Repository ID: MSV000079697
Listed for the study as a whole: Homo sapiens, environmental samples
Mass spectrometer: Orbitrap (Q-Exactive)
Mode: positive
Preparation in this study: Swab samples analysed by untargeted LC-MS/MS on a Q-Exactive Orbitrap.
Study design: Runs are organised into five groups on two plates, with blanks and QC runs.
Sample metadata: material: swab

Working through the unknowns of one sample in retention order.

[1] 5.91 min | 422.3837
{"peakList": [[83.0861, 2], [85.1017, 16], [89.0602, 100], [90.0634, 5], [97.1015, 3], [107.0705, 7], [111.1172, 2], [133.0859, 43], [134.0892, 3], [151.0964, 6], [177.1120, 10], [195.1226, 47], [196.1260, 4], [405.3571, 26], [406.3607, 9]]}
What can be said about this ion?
Tentatively 2-[2-[2-(2-pentadecoxyethoxy)ethoxy]ethoxy]ethanol, CCCCCCCCCCCCCCCOCCOCCOCCOCCO or a related isomer (C23H48O5, [M+NH4]+). Class: Organooxygen compounds.
Ranked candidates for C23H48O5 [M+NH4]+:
  2-[2-[2-(2-pentadecoxyethoxy)ethoxy]ethoxy]ethanol, CCCCCCCCCCCCCCCOCCOCCOCCOCCO (53%)
  not listed (47%)
Assigned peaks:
  85.1017 C6H13+
  107.0705 C4H11O3+
  151.0964 C6H15O4+
  195.1226 C8H19O5+
  405.3571 C23H49O5+ (NH3 lost)

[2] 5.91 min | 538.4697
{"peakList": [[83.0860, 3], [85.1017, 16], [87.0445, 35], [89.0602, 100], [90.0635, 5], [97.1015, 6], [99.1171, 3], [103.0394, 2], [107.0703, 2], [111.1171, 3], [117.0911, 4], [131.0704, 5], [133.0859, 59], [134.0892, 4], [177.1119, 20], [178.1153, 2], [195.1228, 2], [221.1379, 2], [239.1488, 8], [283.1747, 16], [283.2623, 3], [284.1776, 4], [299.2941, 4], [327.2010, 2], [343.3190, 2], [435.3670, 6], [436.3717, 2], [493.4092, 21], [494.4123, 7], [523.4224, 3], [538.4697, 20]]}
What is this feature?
C29H64NO7+; most likely C29H60O7 as [M+NH4]+. No structure assigned. This scan alone may not settle the call.
Assigned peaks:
  85.1017 C6H13+
  87.0445 C4H7O2+
  97.1015 C7H13+
  131.0704 C6H11O3+
  239.1488 C10H23O6+
  283.1747 C12H27O7+
  435.3670 C24H51O6+ (C5H13NO lost)
  493.4092 C27H57O7+ (C2H7N lost)
  538.4697 precursor

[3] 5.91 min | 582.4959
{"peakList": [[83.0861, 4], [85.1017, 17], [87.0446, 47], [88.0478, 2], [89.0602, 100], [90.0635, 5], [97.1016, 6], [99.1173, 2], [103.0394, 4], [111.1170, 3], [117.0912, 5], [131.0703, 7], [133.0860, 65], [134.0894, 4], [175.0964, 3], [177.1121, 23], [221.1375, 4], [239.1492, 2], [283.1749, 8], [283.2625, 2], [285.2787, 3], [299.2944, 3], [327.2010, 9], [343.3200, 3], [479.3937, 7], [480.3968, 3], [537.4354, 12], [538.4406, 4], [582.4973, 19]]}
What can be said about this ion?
C31H68NO8+; most likely C31H64O8 as [M+NH4]+. No structure assigned.
Ranked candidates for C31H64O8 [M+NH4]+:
  CCCCCCCCCCCCCCCCCOCCOCCOCCOCCOCCOCCOCCO (46%)
  not listed (54%)
Assigned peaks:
  83.0861 C6H11+
  85.1017 C6H13+
  87.0446 C4H7O2+
  97.1016 C7H13+
  103.0394 C4H7O3+
  117.0912 C6H13O2+
  131.0703 C6H11O3+
  283.1749 C12H27O7+
  327.2010 C14H31O8+
  479.3937 C26H55O7+ (C5H13NO lost)
  537.4354 C29H61O8+ (C2H7N lost)
  582.4973 precursor

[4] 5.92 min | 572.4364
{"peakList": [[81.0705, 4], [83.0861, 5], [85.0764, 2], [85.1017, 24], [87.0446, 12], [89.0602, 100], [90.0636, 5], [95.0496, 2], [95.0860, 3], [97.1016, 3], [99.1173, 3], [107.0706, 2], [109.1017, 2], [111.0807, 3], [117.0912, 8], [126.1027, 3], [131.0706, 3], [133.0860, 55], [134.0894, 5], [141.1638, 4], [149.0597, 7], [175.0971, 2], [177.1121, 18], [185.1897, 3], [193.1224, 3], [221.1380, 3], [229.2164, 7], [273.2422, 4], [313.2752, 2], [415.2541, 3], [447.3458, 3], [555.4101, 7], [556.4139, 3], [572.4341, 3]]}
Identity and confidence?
Tentatively CCCCCCCCCCOCCOCCOCCOCCOCCOCCOCCOCCOCCO or a related isomer (C28H58O10, [M+NH4]+). Class: Organooxygen compounds.
Ranked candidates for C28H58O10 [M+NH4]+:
  CCCCCCCCCCOCCOCCOCCOCCOCCOCCOCCOCCOCCO (31%)
  CC(C)CCCCCCCOCCOCCOCCOCCOCCOCCOCCOCCOCCO (4%)
  not listed (65%)
Assigned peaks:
  81.0705 C6H9+
  83.0861 C6H11+
  85.1017 C6H13+
  87.0446 C4H7O2+
  89.0602 C4H9O2+
  117.0912 C6H13O2+
  149.0597 C9H9O2+
  177.1121 C8H17O4+
  229.2164 C14H29O2+
  273.2422 C16H33O3+
  555.4101 C28H59O10+ (NH3 lost)
  572.4341 precursor

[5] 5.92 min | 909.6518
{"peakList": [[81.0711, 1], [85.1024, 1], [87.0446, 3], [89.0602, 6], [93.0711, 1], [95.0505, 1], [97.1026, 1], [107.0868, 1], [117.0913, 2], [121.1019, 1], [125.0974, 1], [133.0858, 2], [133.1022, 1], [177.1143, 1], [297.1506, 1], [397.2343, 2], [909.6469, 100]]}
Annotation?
Tentative composition C46H94NaO15+. Another ion of the same compound would help confirm this.
Assigned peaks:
  87.0446 C4H7O2+
  89.0602 C4H9O2+
  117.0913 C6H13O2+
  121.1019 C9H13+
  909.6469 precursor

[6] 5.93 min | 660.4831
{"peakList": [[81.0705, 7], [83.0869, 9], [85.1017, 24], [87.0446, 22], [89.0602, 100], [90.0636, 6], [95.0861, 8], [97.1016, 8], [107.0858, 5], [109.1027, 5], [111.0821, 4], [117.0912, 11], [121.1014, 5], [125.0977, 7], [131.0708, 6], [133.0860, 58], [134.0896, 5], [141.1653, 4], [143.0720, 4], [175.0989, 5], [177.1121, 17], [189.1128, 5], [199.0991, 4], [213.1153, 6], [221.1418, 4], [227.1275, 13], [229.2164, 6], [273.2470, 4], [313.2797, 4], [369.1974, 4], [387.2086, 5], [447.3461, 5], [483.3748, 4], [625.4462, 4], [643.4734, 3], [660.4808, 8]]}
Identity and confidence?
Tentatively CCCCCCCCCCOCCOCCOCCOCCOCCOCCOCCOCCOCCOCCOCCO or a related isomer (C32H66O12, [M+NH4]+). Class: Organooxygen compounds.
Ranked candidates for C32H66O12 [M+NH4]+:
  CCCCCCCCCCOCCOCCOCCOCCOCCOCCOCCOCCOCCOCCOCCO (20%)
  not listed (80%)
Assigned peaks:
  81.0705 C6H9+
  85.1017 C6H13+
  87.0446 C4H7O2+
  89.0602 C4H9O2+
  95.0861 C7H11+
  97.1016 C7H13+
  107.0858 C8H11+
  117.0912 C6H13O2+
  121.1014 C9H13+
  131.0708 C6H11O3+
  177.1121 C8H17O4+
  189.1128 C9H17O4+
  227.1275 C12H19O4+
  229.2164 C14H29O2+

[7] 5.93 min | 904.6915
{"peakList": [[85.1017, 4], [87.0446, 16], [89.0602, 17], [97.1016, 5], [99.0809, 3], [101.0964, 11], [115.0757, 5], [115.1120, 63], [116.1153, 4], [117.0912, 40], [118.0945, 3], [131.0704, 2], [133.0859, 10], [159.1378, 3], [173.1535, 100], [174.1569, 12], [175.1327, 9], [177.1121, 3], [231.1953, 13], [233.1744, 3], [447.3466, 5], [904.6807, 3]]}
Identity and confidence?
Tentative composition C46H98NO15+. Class: Organooxygen compounds.
Ranked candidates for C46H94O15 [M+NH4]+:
  CCCCOCC(C)OCC(C)OCC(C)OCC(C)OCC(C)OCC(C)OCC(C)OCC(C)OCC(C)OCC(C)OCC(C)OCC(C)OCC(C)OCC(C)O (43%)
  CCCCOC(C)COC(C)COC(C)COC(C)COC(C)COC(C)COC(C)COC(C)COC(C)COC(C)COC(C)COC(C)COC(C)COC(C)CO (9%)
  not listed (48%)
Assigned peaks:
  87.0446 C4H7O2+
  89.0602 C4H9O2+
  97.1016 C7H13+
  101.0964 C6H13O+
  115.0757 C6H11O2+
  115.1120 C7H15O+
  117.0912 C6H13O2+
  173.1535 C10H21O2+
  175.1327 C9H19O3+
  231.1953 C13H27O3+
  447.3466 C28H47O4+

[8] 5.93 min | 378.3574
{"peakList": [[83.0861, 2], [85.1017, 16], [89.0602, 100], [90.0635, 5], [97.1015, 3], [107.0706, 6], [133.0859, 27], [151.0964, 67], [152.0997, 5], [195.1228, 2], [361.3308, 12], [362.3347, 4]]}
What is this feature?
Tentatively 2-[2-(2-pentadecoxyethoxy)ethoxy]ethanol, CCCCCCCCCCCCCCCOCCOCCOCCO or a related isomer (C21H44O4, [M+NH4]+). Class: Organooxygen compounds.
Ranked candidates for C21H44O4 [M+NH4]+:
  2-[2-(2-pentadecoxyethoxy)ethoxy]ethanol, CCCCCCCCCCCCCCCOCCOCCOCCO (66%)
  not listed (34%)
Assigned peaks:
  85.1017 C6H13+
  107.0706 C4H11O3+
  151.0964 C6H15O4+
  361.3308 C21H45O4+ (NH3 lost)

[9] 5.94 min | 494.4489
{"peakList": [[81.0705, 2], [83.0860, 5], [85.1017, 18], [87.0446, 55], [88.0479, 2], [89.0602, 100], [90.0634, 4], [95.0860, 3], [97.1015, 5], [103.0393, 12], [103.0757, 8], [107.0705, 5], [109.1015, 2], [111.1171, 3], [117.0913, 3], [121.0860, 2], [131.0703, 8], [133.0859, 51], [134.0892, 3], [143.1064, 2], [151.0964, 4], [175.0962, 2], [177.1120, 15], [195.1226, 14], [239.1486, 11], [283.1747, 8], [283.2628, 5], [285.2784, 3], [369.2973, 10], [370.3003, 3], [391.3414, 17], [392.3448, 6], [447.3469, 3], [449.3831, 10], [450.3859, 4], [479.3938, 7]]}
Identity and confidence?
Low-mass fragments fit 103.0757 C5H11O2+, 103.0393 C4H7O3+, 97.1015 C7H13+, 89.0602 C4H9O2+, 87.0446 C4H7O2+, 85.1017 C6H13+. Possible markers: 89.0602 (polyethylene glycol unit).

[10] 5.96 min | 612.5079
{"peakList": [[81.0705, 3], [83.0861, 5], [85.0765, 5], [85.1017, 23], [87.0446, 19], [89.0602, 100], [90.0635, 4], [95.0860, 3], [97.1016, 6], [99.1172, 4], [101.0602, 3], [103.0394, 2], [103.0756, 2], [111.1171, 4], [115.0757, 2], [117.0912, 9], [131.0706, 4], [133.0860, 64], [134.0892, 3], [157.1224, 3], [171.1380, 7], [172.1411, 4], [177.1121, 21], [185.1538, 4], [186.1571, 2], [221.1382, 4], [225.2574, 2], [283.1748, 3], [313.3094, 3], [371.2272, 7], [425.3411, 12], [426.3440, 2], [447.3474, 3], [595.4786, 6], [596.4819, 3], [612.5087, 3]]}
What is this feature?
Tentatively CCCCCCCCCCCCCCCCOCCOCCOCCOCCOCCOCCOCCOCCO or a related isomer (C32H66O9, [M+NH4]+).
Ranked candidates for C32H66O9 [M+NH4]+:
  CCCCCCCCCCCCCCCCOCCOCCOCCOCCOCCOCCOCCOCCO (53%)
  not listed (47%)
Assigned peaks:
  83.0861 C6H11+
  85.1017 C6H13+
  87.0446 C4H7O2+
  97.1016 C7H13+
  111.1171 C8H15+
  117.0912 C6H13O2+
  171.1380 C10H19O2+
  185.1538 C11H21O2+
  371.2272 C16H35O9+
  595.4786 C32H67O9+ (NH3 lost)
  612.5087 precursor

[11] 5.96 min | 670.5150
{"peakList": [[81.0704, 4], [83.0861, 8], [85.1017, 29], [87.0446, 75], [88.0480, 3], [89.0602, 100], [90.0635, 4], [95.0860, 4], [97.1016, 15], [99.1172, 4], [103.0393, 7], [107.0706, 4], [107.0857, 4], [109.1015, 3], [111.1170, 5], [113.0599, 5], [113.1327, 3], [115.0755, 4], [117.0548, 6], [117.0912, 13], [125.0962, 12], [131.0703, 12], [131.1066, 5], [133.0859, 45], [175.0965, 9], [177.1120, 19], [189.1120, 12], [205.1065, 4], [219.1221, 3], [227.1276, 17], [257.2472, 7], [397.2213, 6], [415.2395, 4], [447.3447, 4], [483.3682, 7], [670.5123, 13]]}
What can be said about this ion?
Low-mass fragments fit 117.0912 C6H13O2+, 117.0548 C5H9O3+, 113.0599 C6H9O2+, 111.1170 C8H15+, 103.0393 C4H7O3+, 97.1016 C7H13+, 89.0602 C4H9O2+, 87.0446 C4H7O2+, 85.1017 C6H13+, 83.0861 C6H11+. Possible markers: 89.0602 (polyethylene glycol unit).

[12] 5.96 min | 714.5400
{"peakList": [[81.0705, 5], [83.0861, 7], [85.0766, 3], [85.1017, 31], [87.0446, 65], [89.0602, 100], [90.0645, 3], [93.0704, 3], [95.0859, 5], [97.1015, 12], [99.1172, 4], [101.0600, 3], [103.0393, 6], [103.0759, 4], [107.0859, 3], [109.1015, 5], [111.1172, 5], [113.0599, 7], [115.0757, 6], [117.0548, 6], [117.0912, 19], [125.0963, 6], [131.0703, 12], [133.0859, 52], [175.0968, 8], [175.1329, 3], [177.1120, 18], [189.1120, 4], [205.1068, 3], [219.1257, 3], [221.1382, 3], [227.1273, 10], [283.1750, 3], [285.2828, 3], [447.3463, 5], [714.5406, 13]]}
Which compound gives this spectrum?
Tentative composition C36H76NO12+. This scan alone may not settle the call.
Ranked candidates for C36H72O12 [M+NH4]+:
  CCCCCCCCCCCCCCCCOCCOCCOCCOCCOCCOCCOCCOCCOCCOCC(=O)O (28%)
  not listed (72%)
Assigned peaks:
  81.0705 C6H9+
  83.0861 C6H11+
  85.1017 C6H13+
  87.0446 C4H7O2+
  89.0602 C4H9O2+
  95.0859 C7H11+
  97.1015 C7H13+
  103.0393 C4H7O3+
  103.0759 C5H11O2+
  109.1015 C8H13+
  111.1172 C8H15+
  113.0599 C6H9O2+
  115.0757 C6H11O2+
  117.0548 C5H9O3+
  117.0912 C6H13O2+
  125.0963 C8H13O+
  131.0703 C6H11O3+
  175.0968 C8H15O4+
  177.1120 C8H17O4+
  189.1120 C9H17O4+
  227.1273 C12H19O4+
  714.5406 precursor

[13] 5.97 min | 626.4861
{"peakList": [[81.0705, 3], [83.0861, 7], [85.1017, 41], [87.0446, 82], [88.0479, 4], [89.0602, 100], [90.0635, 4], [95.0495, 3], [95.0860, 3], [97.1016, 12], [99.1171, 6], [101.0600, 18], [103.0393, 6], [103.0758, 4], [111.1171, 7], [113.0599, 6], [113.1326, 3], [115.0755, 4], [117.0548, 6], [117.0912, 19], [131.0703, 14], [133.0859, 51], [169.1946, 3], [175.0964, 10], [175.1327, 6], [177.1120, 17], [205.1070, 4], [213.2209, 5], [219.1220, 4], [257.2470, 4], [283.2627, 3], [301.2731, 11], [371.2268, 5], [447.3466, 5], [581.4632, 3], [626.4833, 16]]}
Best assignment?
Tentatively CCCCCCCCCCCCCCCCOCCOCCOCCOCCOCCOCCOCCOCC(=O)O or a related isomer (C32H64O10, [M+NH4]+). Class: Carboxylic acids and derivatives.
Ranked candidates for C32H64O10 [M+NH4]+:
  CCCCCCCCCCCCCCCCOCCOCCOCCOCCOCCOCCOCCOCC(=O)O (63%)
  not listed (37%)
Assigned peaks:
  83.0861 C6H11+
  85.1017 C6H13+
  87.0446 C4H7O2+
  89.0602 C4H9O2+
  97.1016 C7H13+
  99.1171 C7H15+
  101.0600 C5H9O2+
  103.0393 C4H7O3+
  111.1171 C8H15+
  113.0599 C6H9O2+
  115.0755 C6H11O2+
  117.0548 C5H9O3+
  117.0912 C6H13O2+
  131.0703 C6H11O3+
  175.0964 C8H15O4+
  175.1327 C9H19O3+
  177.1120 C8H17O4+
  213.2209 C14H29O+
  301.2731 C18H37O3+
  371.2268 C16H35O9+
  626.4833 precursor

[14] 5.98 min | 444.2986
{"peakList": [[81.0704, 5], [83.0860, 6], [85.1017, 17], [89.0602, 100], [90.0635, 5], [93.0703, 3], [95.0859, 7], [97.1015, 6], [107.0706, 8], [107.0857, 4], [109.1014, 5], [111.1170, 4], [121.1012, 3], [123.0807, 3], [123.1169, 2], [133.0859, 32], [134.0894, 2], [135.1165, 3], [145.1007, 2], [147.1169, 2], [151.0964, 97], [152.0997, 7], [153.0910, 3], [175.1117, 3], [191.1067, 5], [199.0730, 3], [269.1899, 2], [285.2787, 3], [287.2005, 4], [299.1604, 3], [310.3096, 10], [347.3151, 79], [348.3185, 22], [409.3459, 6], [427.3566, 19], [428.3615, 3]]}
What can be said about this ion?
Likely 2-[2-(2-tetradecoxyethoxy)ethoxy]ethyl hydrogen sulfate, CCCCCCCCCCCCCCOCCOCCOCCOS(=O)(=O)O or a close isomer (C20H42O7S, [M+NH4]+). Class: Organic sulfuric acids and derivatives.
Ranked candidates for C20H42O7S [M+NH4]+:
  2-[2-(2-tetradecoxyethoxy)ethoxy]ethyl hydrogen sulfate, CCCCCCCCCCCCCCOCCOCCOCCOS(=O)(=O)O (71%)
  not listed (29%)
Assigned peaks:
  81.0704 C6H9+
  83.0860 C6H11+
  85.1017 C6H13+
  89.0602 C4H9O2+
  95.0859 C7H11+
  97.1015 C7H13+
  107.0706 C4H11O3+
  107.0857 C8H11+
  109.1014 C8H13+
  151.0964 C6H15O4+
  191.1067 C12H15O2+
  347.3151 C20H43O4+ (H3NO3S lost)

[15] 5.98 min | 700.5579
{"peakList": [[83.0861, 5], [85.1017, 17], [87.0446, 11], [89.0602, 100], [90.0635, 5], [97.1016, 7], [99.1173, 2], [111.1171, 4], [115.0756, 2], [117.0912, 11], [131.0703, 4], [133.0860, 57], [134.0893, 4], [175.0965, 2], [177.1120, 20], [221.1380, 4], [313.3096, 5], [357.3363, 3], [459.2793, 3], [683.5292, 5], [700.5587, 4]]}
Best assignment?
Tentatively CCCCCCCCCCCCCCCCOCCOCCOCCOCCOCCOCCOCCOCCOCCOCCO or a related isomer (C36H74O11, [M+NH4]+).
Ranked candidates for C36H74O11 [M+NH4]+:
  CCCCCCCCCCCCCCCCOCCOCCOCCOCCOCCOCCOCCOCCOCCOCCO (51%)
  not listed (49%)
Assigned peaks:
  83.0861 C6H11+
  85.1017 C6H13+
  87.0446 C4H7O2+
  89.0602 C4H9O2+
  97.1016 C7H13+
  117.0912 C6H13O2+
  131.0703 C6H11O3+
  177.1120 C8H17O4+
  313.3096 C20H41O2+
  683.5292 C36H75O11+ (NH3 lost)
  700.5587 precursor

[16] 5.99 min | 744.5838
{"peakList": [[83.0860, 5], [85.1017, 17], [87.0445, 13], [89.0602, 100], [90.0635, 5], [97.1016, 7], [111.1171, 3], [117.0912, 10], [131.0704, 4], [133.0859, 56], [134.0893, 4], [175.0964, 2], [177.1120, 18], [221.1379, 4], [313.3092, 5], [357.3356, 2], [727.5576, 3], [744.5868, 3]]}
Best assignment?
Tentatively CCCCCCCCCCCCCCCCOCCOCCOCCOCCOCCOCCOCCOCCOCCOCCOCCO or a related isomer (C38H78O12, [M+NH4]+). Class: Organooxygen compounds.
Ranked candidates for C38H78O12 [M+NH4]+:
  CCCCCCCCCCCCCCCCOCCOCCOCCOCCOCCOCCOCCOCCOCCOCCOCCO (62%)
  not listed (38%)
Assigned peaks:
  83.0860 C6H11+
  85.1017 C6H13+
  87.0445 C4H7O2+
  89.0602 C4H9O2+
  97.1016 C7H13+
  117.0912 C6H13O2+
  131.0704 C6H11O3+
  177.1120 C8H17O4+
  313.3092 C20H41O2+
  744.5868 precursor
